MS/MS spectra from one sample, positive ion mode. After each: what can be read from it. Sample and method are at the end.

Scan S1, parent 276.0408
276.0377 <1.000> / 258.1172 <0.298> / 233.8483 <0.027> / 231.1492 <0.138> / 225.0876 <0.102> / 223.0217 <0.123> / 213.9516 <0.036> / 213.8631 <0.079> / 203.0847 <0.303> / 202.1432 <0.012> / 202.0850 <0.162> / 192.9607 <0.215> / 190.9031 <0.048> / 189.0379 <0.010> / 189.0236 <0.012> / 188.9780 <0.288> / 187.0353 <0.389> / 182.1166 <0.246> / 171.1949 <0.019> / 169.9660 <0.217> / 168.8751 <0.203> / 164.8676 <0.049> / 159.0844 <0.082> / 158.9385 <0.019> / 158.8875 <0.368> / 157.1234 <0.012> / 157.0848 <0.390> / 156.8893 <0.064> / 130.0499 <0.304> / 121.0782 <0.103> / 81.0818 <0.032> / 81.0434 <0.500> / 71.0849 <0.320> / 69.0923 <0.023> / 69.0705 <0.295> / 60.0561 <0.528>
Fragments with one fitting formula: 71.0849 C5H11+.

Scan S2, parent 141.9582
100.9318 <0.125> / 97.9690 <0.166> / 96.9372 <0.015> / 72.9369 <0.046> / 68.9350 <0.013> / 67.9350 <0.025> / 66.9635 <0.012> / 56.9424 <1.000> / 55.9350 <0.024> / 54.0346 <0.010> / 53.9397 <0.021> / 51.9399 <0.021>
Likely inorganic or metal-containing ion. Estimated probability 0.80.

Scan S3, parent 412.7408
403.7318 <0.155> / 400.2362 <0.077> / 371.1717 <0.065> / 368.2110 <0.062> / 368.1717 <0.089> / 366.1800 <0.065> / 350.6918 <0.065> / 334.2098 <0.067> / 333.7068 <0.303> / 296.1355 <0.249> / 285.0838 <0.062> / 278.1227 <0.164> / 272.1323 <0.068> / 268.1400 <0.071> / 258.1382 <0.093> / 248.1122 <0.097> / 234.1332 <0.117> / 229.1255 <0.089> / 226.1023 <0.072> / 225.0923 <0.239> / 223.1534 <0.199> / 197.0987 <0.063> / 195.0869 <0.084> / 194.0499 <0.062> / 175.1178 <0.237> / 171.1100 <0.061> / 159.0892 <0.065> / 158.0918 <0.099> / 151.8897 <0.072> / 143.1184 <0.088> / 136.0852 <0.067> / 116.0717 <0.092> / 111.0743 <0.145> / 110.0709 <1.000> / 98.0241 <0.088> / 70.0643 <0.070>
Fragments with one fitting formula: 158.0918 C6H12N3O2+, 110.0709 C5H8N3+, 70.0643 C4H8N+.

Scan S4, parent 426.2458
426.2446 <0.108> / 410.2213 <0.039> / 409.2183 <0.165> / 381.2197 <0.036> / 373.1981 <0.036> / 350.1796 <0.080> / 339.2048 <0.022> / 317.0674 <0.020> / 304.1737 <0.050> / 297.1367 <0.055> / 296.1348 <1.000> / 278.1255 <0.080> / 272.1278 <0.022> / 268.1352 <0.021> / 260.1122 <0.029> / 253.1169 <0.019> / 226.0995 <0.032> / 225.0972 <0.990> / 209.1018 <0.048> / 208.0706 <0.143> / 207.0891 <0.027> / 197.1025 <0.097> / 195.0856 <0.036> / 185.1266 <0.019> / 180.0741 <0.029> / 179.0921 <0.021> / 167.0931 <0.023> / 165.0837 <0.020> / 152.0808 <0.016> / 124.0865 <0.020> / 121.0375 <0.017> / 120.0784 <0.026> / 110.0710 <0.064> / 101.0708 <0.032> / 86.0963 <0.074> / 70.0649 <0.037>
Precursor loses NH3 to 409.2183. Main product ions: 296.1348 C12H18N5O4+, 225.0972 C9H13N4O3+. Tentative composition C18H32N7O5+. Estimated probability 0.51.

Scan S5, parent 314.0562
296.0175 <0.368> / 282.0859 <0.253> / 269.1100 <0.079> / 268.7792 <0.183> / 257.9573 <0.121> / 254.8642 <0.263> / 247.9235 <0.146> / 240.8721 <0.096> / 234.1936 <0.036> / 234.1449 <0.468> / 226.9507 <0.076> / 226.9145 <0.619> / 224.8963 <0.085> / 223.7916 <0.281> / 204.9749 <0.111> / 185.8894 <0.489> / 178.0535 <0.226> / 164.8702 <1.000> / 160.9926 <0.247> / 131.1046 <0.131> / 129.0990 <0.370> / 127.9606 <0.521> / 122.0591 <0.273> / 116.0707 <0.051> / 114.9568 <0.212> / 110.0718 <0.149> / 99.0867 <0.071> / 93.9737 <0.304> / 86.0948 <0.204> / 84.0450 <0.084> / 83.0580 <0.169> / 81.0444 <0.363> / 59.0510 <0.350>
Fragments with one fitting formula: 81.0444 C4H5N2+.

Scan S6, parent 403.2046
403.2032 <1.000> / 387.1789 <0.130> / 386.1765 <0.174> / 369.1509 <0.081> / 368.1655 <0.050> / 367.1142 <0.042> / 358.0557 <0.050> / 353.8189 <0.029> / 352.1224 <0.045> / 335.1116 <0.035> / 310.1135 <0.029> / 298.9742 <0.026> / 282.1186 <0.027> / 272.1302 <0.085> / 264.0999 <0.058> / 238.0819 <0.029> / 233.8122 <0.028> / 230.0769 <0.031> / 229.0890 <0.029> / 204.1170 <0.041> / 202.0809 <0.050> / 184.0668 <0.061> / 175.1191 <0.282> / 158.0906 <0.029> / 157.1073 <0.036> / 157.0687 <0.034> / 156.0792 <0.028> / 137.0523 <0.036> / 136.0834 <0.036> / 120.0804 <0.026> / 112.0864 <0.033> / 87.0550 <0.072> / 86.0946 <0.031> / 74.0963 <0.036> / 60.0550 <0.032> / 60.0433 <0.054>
Precursor loses NH3 to 386.1765. Peaks explained: 386.1765 C14H24N7O6+, 175.1191 C6H15N4O2+. Tentative composition C14H27N8O6+. Estimated probability 0.74.
Ranked candidates for C14H26N8O6 [M+H]+: Asn-Asn-Arg, NC(=O)CC(N)C(=O)NC(CC(N)=O)C(=O)NC(CCCN=C(N)N)C(=O)O 0.22 | Asn-Arg-Asn, NC(=O)CC(N)C(=O)NC(CCCN=C(N)N)C(=O)NC(CC(N)=O)C(=O)O 0.05 | not listed 0.73

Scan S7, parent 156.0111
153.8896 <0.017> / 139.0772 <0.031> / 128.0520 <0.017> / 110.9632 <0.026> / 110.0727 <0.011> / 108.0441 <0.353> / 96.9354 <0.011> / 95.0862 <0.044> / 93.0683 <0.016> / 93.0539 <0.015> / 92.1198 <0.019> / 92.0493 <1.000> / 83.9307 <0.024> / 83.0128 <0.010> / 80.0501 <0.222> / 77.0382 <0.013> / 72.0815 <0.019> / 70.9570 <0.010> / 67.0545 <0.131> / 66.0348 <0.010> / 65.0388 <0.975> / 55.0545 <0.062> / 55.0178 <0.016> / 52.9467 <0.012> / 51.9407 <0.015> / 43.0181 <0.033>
Fragments: 108.0441 C6H6NO+, 92.0493 C6H6N+, 80.0501 C5H6N+, 65.0388 C5H5+. Tentatively Aniline-2-sulfonic acid, Nc1ccccc1S(=O)(=O)O (C6H7NO3S, [M+H-H2O]+). Likely class: Benzene and substituted derivatives. Estimated probability 0.51.
Ranked candidates for C6H7NO3S [M+H-H2O]+: Aniline-2-sulfonic acid, Nc1ccccc1S(=O)(=O)O 0.51 | Sulfanilic acid, Nc1ccc(S(=O)(=O)O)cc1 0.05 | not listed 0.44

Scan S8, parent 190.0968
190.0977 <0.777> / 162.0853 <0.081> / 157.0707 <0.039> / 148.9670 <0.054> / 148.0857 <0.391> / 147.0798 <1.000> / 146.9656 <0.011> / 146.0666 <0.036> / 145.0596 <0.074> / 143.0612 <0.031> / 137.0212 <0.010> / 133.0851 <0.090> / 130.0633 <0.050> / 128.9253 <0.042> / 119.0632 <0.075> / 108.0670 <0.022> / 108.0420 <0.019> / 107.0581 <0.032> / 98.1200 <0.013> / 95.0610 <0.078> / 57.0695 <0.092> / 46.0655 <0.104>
Fragments with one fitting formula: 46.0655 C2H8N+.

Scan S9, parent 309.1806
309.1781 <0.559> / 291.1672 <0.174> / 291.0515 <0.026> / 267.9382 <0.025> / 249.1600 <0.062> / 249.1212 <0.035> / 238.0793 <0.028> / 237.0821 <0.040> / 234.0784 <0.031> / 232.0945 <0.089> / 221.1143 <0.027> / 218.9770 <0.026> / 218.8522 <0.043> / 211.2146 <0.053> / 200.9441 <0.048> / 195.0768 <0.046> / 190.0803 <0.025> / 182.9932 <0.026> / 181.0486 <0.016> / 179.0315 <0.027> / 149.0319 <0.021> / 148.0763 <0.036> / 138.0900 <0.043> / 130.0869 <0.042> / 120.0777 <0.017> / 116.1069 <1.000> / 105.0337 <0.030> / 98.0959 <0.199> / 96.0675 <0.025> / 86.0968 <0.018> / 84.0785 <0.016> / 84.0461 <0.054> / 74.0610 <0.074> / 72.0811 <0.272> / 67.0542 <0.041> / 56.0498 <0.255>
Ranked ion formulas (unconfirmed): C16H25N2O4+ 0.91. If right, neutral C16H24N2O4, [M+H]+. If C16H25N2O4+: assigned ions: 249.1600 C14H21N2O2+, 195.0768 C9H11N2O3+, 116.1069 C6H14NO+, 98.0959 C6H12N+, 72.0811 C4H10N+, 56.0498 C3H6N+. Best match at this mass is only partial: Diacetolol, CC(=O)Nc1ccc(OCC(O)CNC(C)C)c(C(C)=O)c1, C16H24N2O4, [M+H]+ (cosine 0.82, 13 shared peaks).

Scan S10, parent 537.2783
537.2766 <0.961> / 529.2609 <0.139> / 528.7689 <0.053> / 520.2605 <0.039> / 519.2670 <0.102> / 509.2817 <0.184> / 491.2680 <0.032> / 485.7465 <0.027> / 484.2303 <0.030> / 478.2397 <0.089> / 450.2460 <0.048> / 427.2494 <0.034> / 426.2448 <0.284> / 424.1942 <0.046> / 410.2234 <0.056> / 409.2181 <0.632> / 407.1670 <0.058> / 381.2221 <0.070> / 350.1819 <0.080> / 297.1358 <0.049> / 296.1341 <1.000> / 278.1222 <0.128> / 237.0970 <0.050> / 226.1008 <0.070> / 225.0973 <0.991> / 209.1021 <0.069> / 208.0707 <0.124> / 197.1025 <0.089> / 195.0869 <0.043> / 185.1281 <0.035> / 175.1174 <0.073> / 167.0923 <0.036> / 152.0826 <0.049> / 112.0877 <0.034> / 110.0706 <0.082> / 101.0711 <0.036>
Precursor loses H2O to 519.2670, CO to 509.2817. Main product ions: 509.2817 C22H37N8O6+, 426.2448 C18H32N7O5+, 409.2181 C18H29N6O5+, 296.1341 C12H18N5O4+. Likely formula C23H36N8O7 ([M+H]+, ion C23H37N8O7+). Estimated probability 0.85.

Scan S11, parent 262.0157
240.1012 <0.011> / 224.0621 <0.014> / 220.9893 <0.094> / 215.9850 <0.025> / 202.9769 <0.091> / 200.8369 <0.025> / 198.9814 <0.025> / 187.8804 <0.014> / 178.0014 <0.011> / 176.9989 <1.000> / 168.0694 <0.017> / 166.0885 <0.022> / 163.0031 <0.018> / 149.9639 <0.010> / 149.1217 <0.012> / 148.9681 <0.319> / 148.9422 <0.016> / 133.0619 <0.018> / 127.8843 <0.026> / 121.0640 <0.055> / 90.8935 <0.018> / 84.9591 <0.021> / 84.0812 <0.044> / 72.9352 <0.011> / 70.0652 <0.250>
Likely iron adduct ion: FeC11H12NO3+. Estimated probability 0.51.

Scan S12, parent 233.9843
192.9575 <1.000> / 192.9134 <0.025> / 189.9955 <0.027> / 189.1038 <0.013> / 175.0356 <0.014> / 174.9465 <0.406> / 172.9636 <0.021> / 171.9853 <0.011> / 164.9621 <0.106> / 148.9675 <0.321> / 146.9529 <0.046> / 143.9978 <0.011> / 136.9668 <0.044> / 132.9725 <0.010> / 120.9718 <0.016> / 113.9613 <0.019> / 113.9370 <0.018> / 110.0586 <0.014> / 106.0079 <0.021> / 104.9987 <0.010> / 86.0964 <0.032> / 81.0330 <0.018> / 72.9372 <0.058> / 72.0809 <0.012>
Likely inorganic or metal-containing ion. Estimated probability 0.80.

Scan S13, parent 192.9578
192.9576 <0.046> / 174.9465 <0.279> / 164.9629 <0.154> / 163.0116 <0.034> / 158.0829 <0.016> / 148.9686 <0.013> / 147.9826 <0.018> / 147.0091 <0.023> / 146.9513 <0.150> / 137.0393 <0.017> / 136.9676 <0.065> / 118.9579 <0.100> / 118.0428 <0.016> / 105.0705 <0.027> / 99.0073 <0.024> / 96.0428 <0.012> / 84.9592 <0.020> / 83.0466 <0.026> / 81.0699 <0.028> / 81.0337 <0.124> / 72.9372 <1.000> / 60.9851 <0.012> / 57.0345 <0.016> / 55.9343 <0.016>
Likely inorganic or metal-containing ion. Estimated probability 0.80.

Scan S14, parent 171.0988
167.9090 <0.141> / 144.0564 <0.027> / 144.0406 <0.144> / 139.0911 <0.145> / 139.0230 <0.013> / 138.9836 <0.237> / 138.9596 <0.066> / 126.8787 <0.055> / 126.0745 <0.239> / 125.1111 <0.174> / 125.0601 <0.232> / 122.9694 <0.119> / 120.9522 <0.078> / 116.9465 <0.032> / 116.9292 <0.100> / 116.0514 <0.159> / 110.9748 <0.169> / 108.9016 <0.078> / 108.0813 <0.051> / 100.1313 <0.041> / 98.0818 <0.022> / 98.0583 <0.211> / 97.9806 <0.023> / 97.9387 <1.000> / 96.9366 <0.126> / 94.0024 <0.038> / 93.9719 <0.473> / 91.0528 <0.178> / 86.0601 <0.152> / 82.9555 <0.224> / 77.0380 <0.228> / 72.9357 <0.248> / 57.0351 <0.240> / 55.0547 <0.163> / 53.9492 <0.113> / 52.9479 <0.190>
Unassigned.

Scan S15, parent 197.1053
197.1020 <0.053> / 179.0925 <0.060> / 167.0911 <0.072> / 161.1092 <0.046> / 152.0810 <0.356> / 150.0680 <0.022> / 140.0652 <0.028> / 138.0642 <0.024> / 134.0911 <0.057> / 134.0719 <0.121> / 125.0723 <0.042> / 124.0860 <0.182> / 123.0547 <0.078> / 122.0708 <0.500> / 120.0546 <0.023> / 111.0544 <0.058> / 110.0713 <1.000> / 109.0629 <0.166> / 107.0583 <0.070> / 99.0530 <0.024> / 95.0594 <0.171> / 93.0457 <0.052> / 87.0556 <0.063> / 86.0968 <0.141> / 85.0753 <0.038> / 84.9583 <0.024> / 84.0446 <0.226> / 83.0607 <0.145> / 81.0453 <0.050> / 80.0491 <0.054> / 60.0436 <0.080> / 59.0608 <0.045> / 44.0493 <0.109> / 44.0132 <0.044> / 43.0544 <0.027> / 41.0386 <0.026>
Fragments with one fitting formula: 87.0556 C3H7N2O+, 86.0968 C5H12N+, 84.0446 C4H6NO+, 83.0607 C4H7N2+, 80.0491 C5H6N+, 60.0436 C2H6NO+, 44.0493 C2H6N+.

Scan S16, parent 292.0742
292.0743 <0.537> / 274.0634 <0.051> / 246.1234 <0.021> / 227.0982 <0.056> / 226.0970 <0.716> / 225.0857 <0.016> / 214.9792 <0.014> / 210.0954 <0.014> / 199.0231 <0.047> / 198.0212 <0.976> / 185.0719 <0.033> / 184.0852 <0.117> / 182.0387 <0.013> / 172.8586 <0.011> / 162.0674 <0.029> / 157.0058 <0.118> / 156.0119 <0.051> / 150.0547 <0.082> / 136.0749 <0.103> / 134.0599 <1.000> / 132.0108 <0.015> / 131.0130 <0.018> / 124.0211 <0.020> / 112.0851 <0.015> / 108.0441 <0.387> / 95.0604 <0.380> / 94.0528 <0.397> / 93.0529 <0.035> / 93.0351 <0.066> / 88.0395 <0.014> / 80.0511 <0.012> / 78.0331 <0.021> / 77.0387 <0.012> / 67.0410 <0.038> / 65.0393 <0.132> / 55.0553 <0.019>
Fragment formulas: 226.0970 C13H12N3O+, 198.0212 C8H8NO3S+, 134.0599 C8H8NO+, 108.0441 C6H6NO+. [M+H]+ of C13H13N3O3S, probably CC(=O)Nc1ccc(S(=O)(=O)Nc2ccccn2)cc1. Likely class: Benzene and substituted derivatives. Estimated probability 0.82.
Ranked candidates for C13H13N3O3S [M+H]+: CC(=O)Nc1ccc(S(=O)(=O)Nc2ccccn2)cc1 0.82 | not listed 0.18

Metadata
Sample origin: Homo sapiens
Instrument: 6545 Q-TOF LC/MS
Study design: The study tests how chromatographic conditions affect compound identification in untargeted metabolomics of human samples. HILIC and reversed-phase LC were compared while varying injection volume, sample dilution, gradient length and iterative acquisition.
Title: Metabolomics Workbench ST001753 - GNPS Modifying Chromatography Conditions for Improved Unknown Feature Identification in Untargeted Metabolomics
Tags: GNPS
